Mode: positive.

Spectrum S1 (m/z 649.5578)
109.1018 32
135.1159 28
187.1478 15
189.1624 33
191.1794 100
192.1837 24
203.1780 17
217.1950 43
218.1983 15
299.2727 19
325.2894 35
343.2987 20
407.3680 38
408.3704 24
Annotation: Tentative composition C44H73O3+. (p = 0.55). Observed at 17.4 min.
Peak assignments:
m/z 109.1018 C8H13+
m/z 187.1478 C14H19+
m/z 191.1794 C14H23+
m/z 217.1950 C16H25+
m/z 299.2727 C22H35+
m/z 325.2894 C24H37+
m/z 343.2987 C24H39O+
m/z 407.3680 C30H47+

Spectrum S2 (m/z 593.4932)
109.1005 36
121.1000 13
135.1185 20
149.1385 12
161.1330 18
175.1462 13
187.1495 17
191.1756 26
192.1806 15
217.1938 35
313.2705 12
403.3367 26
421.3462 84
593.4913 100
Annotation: Tentative composition C40H65O3+. This ion alone may not settle the call. (p = 0.63). Observed at 17.5 min.
Peak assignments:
m/z 109.1005 C8H13+
m/z 217.1938 C16H25+
m/z 403.3367 C30H43+
m/z 421.3462 C30H45O+
m/z 593.4913 C40H65O3+ (precursor)

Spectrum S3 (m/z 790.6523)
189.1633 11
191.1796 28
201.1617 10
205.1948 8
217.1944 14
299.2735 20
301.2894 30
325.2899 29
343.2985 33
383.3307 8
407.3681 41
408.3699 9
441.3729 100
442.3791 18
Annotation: Unassigned. Observed at 17.5 min.

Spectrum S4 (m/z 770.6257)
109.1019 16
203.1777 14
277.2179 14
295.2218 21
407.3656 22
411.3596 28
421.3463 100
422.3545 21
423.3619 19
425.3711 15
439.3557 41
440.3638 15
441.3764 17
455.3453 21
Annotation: By mass alone: 109.1019 C8H13+. Observed at 17.5 min.

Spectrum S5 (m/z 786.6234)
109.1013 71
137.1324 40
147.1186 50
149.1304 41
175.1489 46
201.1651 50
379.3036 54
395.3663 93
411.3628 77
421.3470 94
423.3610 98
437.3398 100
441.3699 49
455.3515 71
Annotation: By mass alone: 137.1324 C10H17+, 109.1013 C8H13+. Observed at 17.6 min.

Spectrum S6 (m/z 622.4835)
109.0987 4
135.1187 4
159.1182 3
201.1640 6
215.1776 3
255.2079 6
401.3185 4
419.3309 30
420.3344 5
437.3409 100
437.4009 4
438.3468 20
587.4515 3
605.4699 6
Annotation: C40H64NO4+; most likely C40H60O4 as [M+NH4]+. No structure assigned. (p = 0.88). Observed at 17.7 min.
Peak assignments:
m/z 201.1640 C15H21+
m/z 419.3309 C30H43O+
m/z 437.3409 C30H45O2+

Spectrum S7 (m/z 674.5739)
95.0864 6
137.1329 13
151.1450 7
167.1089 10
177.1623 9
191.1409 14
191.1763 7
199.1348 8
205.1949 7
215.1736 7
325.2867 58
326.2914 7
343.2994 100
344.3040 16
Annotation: Tentative composition C42H76NO5+. (p = 0.58). Observed at 17.7 min.
Peak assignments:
m/z 95.0864 C7H11+
m/z 137.1329 C10H17+
m/z 205.1949 C15H25+
m/z 343.2994 C24H39O+

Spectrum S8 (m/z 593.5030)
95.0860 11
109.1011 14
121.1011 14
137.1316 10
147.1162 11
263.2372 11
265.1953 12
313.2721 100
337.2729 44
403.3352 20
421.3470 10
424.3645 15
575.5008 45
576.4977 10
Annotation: By mass alone: 137.1316 C10H17+, 109.1011 C8H13+, 95.0860 C7H11+. Observed at 17.8 min.

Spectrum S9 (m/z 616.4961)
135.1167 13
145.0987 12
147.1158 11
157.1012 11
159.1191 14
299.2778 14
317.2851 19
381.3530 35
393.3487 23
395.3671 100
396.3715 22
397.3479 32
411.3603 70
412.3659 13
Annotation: C38H66NO5+; most likely C38H62O5 as [M+NH4]+. No structure assigned. This scan alone may not settle the call. (p = 0.82). Observed at 17.8 min.
Peak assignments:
m/z 157.1012 C12H13+
m/z 317.2851 C22H37O+
m/z 381.3530 C28H45+
m/z 395.3671 C29H47+
m/z 397.3479 C28H45O+
m/z 411.3603 C29H47O+

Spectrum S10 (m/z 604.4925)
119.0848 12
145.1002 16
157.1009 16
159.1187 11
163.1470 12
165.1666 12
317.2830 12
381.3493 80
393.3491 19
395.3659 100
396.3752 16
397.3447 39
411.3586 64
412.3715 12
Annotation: By mass alone: 157.1009 C12H13+, 119.0848 C9H11+. Observed at 17.9 min.

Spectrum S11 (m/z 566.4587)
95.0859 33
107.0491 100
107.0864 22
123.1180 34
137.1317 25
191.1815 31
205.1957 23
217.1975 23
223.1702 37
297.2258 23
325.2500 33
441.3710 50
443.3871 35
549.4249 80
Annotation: Tentative composition C37H60NO3+. Observed at 17.9 min.

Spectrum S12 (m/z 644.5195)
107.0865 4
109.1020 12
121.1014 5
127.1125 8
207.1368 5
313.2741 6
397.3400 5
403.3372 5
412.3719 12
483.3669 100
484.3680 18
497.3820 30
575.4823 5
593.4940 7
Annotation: By mass alone: 127.1125 C8H15O+, 109.1020 C8H13+. Observed at 18.0 min.

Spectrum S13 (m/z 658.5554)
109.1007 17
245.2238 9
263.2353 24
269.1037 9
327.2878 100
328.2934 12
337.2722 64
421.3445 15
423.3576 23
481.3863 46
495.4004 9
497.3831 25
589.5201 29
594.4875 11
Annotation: By mass alone: 109.1007 C8H13+. Observed at 18.0 min.

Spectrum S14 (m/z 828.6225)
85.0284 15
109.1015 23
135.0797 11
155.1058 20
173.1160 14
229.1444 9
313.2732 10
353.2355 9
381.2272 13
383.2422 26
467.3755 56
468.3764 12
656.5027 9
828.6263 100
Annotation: By mass alone: 109.1015 C8H13+, 85.0284 C4H5O2+. Observed at 18.0 min.

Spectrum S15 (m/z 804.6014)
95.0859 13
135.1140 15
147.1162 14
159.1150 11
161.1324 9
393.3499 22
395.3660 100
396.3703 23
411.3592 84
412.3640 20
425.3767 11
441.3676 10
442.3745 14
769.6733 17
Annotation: By mass alone: 95.0859 C7H11+. Observed at 18.0 min.

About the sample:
Source given for the study: eudicotyledons
Mass spectrometer: Maxis II q-TOF
Preparation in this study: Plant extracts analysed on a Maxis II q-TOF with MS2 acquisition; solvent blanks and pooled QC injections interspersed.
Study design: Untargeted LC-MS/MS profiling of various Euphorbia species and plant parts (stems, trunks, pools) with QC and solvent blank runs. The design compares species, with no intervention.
Dataset: Various plant parts
